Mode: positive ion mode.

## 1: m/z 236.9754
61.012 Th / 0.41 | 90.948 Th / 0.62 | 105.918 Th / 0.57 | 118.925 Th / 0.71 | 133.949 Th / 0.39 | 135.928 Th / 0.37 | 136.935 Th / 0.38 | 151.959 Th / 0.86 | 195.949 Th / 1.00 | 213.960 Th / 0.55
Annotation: Reads as inorganic or metal-containing ion. (p = 0.80). Retention time: 3.1 min.

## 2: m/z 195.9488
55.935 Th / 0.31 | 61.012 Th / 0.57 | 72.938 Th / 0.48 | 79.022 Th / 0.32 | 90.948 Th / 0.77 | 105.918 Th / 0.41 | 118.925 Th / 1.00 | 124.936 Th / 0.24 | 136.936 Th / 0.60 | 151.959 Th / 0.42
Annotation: Reads as inorganic or metal-containing ion. (p = 0.80). Retention time: 3.1 min.

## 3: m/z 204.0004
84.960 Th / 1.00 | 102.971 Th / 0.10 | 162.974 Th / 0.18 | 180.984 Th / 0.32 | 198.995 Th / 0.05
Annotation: Reads as inorganic or metal-containing ion. (p = 0.80). Retention time: 3.1 min.

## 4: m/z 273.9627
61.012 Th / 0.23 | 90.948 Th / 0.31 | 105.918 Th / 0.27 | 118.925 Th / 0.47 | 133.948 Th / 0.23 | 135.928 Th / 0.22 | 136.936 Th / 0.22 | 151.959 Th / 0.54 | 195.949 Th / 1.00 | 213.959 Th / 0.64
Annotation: Reads as inorganic or metal-containing ion. (p = 0.80). Retention time: 3.1 min.

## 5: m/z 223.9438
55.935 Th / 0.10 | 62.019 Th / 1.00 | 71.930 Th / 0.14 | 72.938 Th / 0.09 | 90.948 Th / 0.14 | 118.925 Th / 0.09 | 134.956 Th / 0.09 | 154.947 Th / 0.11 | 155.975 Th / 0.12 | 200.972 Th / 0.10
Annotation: Reads as inorganic or metal-containing ion. (p = 0.80). Retention time: 3.1 min.

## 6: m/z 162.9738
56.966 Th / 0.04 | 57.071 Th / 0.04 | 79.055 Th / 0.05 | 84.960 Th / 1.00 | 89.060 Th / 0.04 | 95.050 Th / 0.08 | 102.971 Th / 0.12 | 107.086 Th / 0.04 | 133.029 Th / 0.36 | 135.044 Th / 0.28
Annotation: Likely calcium adduct ion: CaC3H7O3S+. (p = 0.60). Retention time: 3.1 min.

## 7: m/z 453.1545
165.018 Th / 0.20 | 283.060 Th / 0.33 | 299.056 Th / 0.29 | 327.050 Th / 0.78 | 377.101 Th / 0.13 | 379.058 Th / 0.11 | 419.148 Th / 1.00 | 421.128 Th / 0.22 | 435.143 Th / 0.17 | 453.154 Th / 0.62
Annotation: Ion formula probably C25H25O8+. Retention time: 3.1 min.

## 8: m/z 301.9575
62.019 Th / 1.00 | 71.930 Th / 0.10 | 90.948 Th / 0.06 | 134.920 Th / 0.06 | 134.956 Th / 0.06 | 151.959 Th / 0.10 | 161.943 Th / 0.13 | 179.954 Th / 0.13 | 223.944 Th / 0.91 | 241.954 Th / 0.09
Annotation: Reads as inorganic or metal-containing ion. (p = 0.80). Retention time: 3.1 min.

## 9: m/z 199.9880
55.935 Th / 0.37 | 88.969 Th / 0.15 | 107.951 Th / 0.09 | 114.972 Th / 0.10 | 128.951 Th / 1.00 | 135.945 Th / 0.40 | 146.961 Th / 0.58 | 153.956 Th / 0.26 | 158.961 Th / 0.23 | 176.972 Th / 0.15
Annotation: Reads as inorganic or metal-containing ion. (p = 0.80). Retention time: 3.1 min.

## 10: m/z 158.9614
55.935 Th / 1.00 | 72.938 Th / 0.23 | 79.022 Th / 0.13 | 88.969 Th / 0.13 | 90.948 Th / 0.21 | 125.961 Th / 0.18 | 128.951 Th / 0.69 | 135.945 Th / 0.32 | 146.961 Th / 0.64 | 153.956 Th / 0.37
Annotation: Reads as inorganic or metal-containing ion. (p = 0.80). Retention time: 3.1 min.

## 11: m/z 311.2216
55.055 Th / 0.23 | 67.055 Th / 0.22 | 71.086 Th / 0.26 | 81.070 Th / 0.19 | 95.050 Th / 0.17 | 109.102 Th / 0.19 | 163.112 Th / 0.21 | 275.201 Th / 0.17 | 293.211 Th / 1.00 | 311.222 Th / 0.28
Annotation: Ion formula C18H31O4+; adduct and structure open. (p = 1.00). Retention time: 3.1 min.
Peak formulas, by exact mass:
m/z 55.055 C4H7+
m/z 67.055 C5H7+
m/z 71.086 C5H11+
m/z 81.070 C6H9+
m/z 95.050 C6H7O+
m/z 109.102 C8H13+
m/z 163.112 C11H15O+ (loss of C7H16O3)
m/z 275.201 C18H27O2+ (loss of 2 H2O)
m/z 311.222 C18H31O4+ precursor

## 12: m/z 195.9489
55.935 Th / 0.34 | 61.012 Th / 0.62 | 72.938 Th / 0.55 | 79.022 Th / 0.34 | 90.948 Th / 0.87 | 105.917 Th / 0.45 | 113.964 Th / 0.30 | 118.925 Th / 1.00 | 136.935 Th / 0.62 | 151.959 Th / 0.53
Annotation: Reads as inorganic or metal-containing ion. (p = 0.80). Retention time: 3.1 min.

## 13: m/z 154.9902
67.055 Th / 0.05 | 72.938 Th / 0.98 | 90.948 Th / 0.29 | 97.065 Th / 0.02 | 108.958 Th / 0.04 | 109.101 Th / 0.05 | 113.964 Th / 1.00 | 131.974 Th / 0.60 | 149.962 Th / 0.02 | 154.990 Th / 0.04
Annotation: Reads as inorganic or metal-containing ion. (p = 0.80). Retention time: 3.1 min.

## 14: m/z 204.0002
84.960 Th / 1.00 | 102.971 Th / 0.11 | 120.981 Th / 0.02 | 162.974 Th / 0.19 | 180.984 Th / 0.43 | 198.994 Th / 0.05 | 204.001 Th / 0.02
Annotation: Reads as inorganic or metal-containing ion. (p = 0.80). Retention time: 3.1 min.

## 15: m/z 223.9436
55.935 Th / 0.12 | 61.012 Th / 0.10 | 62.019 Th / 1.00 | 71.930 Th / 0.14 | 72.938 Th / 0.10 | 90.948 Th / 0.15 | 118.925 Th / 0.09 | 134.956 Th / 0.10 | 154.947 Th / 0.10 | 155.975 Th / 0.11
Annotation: Reads as inorganic or metal-containing ion. (p = 0.80). Retention time: 3.1 min.

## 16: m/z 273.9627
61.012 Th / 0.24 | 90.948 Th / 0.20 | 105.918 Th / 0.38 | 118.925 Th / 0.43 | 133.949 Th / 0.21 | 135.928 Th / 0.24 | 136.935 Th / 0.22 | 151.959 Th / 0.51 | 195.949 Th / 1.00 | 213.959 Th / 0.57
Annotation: Reads as inorganic or metal-containing ion. (p = 0.80). Retention time: 3.1 min.

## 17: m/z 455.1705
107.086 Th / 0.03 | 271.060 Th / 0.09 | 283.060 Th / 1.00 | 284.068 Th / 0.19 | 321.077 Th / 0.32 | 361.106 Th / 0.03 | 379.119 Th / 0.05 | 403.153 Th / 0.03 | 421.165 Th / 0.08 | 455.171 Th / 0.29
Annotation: Likely formula C25H26O8 ([M+H]+, ion C25H27O8+). Retention time: 3.1 min.

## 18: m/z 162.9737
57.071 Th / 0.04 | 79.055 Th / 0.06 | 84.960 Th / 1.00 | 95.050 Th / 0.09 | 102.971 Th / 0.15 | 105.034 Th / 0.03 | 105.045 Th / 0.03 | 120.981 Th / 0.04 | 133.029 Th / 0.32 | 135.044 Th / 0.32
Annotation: Likely calcium adduct ion: CaC3H7O3S+. (p = 0.60). Retention time: 3.1 min.

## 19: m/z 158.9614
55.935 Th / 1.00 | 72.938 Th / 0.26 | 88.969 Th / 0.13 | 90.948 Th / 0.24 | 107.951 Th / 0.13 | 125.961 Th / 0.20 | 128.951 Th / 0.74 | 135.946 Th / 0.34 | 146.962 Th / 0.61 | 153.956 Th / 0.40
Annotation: Reads as inorganic or metal-containing ion. (p = 0.80). Retention time: 3.1 min.

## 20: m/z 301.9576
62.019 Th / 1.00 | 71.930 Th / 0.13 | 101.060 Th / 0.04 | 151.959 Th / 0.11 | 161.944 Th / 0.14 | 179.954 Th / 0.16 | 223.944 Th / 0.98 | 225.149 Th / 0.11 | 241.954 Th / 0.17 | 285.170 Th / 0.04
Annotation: Reads as inorganic or metal-containing ion. (p = 0.80). Retention time: 3.1 min.

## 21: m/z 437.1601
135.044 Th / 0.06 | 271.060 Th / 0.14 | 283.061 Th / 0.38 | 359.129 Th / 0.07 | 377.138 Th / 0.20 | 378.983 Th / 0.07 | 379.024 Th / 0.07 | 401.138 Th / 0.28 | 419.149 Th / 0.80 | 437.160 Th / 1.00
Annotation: Ion formula probably C25H25O7+. Retention time: 3.1 min.

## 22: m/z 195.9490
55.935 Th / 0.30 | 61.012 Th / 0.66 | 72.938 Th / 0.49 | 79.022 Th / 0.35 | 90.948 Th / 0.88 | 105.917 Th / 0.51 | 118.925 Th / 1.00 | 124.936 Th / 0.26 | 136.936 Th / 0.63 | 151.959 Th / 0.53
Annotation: Reads as inorganic or metal-containing ion. (p = 0.80). Retention time: 3.1 min.

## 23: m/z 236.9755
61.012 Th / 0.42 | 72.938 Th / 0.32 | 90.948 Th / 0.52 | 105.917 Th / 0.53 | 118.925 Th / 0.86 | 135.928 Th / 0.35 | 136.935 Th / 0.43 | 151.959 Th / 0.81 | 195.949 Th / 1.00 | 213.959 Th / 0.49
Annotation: Reads as inorganic or metal-containing ion. (p = 0.80). Retention time: 3.1 min.

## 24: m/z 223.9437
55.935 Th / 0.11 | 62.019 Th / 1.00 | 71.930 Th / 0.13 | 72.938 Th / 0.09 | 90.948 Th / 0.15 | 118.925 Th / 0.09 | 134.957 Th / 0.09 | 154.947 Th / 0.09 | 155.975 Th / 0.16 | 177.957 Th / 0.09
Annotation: Reads as inorganic or metal-containing ion. (p = 0.80). Retention time: 3.2 min.

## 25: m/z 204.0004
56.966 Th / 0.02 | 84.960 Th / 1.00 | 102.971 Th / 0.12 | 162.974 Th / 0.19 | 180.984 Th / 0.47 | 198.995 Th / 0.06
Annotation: Reads as inorganic or metal-containing ion. (p = 0.80). Retention time: 3.2 min.

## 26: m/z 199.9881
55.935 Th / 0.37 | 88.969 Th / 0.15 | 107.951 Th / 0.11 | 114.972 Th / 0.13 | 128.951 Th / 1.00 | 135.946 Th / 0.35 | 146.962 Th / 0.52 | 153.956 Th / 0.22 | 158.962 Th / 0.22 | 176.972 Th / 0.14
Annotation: Reads as inorganic or metal-containing ion. (p = 0.80). Retention time: 3.2 min.

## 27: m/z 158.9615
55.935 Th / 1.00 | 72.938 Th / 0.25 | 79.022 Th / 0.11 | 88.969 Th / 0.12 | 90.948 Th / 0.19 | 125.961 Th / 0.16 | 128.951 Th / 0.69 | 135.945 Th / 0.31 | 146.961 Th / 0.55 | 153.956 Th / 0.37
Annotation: Reads as inorganic or metal-containing ion. (p = 0.80). Retention time: 3.2 min.

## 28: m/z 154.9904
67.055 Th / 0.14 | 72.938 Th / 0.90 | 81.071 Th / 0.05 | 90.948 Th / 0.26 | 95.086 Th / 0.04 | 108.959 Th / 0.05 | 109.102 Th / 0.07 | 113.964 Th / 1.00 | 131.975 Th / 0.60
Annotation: Reads as inorganic or metal-containing ion. (p = 0.80). Retention time: 3.2 min.

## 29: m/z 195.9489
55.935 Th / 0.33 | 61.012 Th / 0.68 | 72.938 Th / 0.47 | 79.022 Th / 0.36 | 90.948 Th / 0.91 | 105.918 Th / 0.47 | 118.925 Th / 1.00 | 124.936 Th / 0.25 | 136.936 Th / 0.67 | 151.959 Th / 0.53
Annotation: Reads as inorganic or metal-containing ion. (p = 0.80). Retention time: 3.2 min.

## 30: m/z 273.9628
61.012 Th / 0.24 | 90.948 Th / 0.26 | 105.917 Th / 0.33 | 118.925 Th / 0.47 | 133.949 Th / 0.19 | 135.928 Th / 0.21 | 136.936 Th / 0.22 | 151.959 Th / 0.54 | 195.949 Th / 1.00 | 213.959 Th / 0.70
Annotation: Reads as inorganic or metal-containing ion. (p = 0.80). Retention time: 3.2 min.

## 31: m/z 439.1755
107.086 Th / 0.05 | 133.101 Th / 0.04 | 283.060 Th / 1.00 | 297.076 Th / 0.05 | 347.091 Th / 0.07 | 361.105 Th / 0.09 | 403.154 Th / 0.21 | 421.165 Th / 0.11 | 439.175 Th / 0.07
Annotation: Likely formula C25H26O7 ([M+H]+, ion C25H27O7+). Retention time: 3.2 min.

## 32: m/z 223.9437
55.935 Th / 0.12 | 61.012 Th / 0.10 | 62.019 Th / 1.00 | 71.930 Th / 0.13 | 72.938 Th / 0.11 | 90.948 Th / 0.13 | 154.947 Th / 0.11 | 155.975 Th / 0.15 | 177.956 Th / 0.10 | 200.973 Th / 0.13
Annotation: Reads as inorganic or metal-containing ion. (p = 0.80). Retention time: 3.2 min.

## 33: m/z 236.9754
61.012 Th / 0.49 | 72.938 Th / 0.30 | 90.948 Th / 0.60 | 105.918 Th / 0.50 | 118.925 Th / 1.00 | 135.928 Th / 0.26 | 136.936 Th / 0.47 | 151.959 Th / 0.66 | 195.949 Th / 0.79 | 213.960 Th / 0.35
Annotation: Reads as inorganic or metal-containing ion. (p = 0.80). Retention time: 3.2 min.

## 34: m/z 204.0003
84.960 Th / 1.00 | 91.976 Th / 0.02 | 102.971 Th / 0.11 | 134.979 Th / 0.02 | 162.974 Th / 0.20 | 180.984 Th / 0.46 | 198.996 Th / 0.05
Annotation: Reads as inorganic or metal-containing ion. (p = 0.80). Retention time: 3.2 min.

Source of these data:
Source: Ficus racemosa
Acquired on: Q Exactive
Preparation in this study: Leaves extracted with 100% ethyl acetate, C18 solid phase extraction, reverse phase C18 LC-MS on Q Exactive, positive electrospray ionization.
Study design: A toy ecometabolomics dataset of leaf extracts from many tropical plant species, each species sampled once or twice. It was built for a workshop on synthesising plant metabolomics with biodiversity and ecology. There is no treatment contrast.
Sample: method: Q Exactive, reverse phase C18, ESI positive; extract: ethyl acetate (100%); material: leaves
Project: sdiv ecometabolomics toydataset
Tags: ecometabolomics
